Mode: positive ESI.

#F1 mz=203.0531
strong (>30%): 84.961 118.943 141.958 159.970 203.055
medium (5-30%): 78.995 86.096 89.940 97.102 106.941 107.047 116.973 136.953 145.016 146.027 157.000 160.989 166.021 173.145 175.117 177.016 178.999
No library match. No formula scored well. Observed at 0.9 min.

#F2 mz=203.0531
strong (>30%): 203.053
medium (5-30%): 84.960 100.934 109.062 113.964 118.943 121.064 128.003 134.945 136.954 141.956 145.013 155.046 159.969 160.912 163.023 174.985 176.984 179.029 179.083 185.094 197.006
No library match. No formula scored well. Low-mass fragments fit 145.013 C5H5O5+. Observed at 1.0 min.

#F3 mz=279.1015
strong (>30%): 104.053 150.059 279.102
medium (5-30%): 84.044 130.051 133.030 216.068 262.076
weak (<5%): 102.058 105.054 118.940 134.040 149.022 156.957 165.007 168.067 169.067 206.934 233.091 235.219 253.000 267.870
Tentatively gamma-Glutamylmethionine, CSCCC(NC(=O)CCC(N)C(=O)O)C(=O)O or a related isomer (C10H18N2O5S, [M+H]+). Class: Carboxylic acids and derivatives. A better scan would help confirm this. Observed at 1.0 min.
Chance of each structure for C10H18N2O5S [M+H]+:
gamma-Glutamylmethionine, CSCCC(NC(=O)CCC(N)C(=O)O)C(=O)O 0.39
none of these 0.61

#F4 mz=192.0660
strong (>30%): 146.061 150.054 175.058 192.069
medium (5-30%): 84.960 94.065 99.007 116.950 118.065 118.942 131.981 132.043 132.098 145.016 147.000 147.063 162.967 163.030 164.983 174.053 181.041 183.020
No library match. No formula scored well. Precursor loses C2H2O to 150.054, CH2O2 to 146.061, C2H2O3 to 118.065. Low-mass fragments fit 118.065 C8H8N+, 99.007 C4H3O3+, 94.065 C6H8N+. Observed at 1.0 min.

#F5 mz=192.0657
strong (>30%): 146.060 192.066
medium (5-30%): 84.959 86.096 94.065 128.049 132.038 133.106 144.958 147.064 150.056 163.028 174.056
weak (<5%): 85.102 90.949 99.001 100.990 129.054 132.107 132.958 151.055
C10H10NO3+; most likely C10H9NO3 as [M+H]+. No structure assigned. Observed at 1.0 min.
Chance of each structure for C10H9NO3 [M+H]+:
(2-oxo-2,3-dihydro-1H-indol-3-yl)acetic acid, O=C(O)CC1C(O)=Nc2ccccc21 0.21
2-oxo-1,2,3,4-tetrahydroquinoline-4-carboxylic acid, O=C(O)C1CC(O)=Nc2ccccc21 0.05
none of these 0.74

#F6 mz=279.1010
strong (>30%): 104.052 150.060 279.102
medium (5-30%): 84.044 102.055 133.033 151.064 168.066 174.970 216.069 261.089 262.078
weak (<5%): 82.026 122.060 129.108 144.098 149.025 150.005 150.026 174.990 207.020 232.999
Composition C10H19N2O5S+; not identified further. A better scan would help confirm this. Observed at 1.0 min.

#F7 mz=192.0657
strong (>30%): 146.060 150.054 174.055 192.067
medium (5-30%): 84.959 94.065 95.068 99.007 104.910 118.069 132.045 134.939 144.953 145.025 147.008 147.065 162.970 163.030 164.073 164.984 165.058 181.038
Composition C10H10NO3+; not identified further. A better scan would help confirm this. Observed at 1.0 min.

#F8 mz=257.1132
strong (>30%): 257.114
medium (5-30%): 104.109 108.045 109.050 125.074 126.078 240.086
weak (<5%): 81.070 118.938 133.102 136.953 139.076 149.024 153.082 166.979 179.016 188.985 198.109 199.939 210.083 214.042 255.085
Fragments: 149.024 C8H5O3+, 139.076 C8H11O2+, 109.050 C3H9O4+, 108.045 C6H6NO+, 81.070 C6H9+. Best ion formula, uncertain: C11H17N2O5+. Observed at 1.0 min.

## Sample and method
Sample origin: Homo sapiens
Mass spectrometer: maXis 4G
Preparation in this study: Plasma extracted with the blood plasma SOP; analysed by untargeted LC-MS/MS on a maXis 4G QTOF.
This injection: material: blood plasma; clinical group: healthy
Study: Nobel twin study blood plasma
